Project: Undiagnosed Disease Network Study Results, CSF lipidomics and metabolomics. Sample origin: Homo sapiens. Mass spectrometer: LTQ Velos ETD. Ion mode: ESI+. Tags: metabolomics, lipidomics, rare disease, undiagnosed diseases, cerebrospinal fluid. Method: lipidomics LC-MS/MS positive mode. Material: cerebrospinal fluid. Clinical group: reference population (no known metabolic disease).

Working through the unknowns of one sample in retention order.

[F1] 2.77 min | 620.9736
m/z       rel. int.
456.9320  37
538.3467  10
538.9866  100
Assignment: Likely inorganic or metal-containing ion.

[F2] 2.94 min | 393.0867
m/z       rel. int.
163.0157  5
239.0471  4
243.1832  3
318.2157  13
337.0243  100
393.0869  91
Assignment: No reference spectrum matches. Candidate ion formulas, none certain: C15H23O8P2+ 0.22. Precursor loses C4H8 to 337.0243.

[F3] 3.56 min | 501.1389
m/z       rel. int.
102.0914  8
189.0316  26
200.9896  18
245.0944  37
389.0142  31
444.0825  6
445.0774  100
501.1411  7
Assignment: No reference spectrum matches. No formula scored well. Precursor loses C4H8 to 445.0774. Small ions: 102.0914 C5H12NO+.

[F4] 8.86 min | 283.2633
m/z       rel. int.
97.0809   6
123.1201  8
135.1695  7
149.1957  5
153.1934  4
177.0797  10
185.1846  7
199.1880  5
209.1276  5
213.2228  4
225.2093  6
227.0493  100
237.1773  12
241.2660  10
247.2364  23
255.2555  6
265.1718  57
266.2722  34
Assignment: Tentative composition C18H35O2+.

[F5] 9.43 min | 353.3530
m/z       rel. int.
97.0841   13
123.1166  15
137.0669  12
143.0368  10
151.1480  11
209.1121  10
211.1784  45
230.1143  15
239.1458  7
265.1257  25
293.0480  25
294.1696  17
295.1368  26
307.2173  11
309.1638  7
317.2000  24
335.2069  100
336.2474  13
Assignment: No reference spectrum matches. No formula scored well. Small ions: 151.1480 C11H19+, 123.1166 C9H15+.

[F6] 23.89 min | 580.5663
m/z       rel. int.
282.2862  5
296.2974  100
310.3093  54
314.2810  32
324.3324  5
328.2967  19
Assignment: Tentative composition C37H74NO3+.

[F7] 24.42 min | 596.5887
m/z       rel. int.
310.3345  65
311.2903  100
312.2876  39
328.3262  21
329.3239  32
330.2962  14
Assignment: Tentative composition C38H76NO3+. What was isolated is the M+2 isotope of that ion.

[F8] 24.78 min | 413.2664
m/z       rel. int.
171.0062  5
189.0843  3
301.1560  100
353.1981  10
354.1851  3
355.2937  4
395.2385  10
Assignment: Tentative composition C24H38NaO4+. A better scan would help confirm this.

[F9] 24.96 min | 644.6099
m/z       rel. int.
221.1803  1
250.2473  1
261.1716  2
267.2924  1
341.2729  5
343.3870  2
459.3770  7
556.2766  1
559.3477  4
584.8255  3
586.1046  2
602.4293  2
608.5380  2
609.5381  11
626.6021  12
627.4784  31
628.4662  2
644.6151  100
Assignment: Tentative composition C39H80NO5+. What was isolated is the M+2 isotope of that ion.

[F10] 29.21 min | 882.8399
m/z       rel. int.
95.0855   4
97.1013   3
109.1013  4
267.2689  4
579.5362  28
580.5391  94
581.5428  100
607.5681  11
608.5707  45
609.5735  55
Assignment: Tentative composition C55H110NO6+. What was isolated is the M+2 isotope of that ion.
